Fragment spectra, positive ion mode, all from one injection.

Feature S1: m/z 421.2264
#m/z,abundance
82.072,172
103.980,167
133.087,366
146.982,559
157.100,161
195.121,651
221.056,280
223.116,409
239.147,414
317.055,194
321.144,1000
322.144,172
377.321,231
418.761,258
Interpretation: By mass alone: 157.100 C12H13+. It comes off at 419 s.

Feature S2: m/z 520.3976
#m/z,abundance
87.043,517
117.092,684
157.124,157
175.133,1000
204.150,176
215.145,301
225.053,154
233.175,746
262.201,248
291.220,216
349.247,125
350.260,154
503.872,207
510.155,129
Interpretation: By mass alone: 117.092 C6H13O2+, 87.043 C4H7O2+. It comes off at 413 s.

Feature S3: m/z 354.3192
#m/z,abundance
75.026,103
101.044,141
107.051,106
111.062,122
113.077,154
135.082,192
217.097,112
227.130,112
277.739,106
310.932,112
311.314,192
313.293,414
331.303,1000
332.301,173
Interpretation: Mass differences fit HNCO to 311.314. It comes off at 419 s.

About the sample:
Mass spectrometer: maXis
Study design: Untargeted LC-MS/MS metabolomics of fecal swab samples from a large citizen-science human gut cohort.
This injection: run type: blank
Dataset: AmericanGut3K dataset
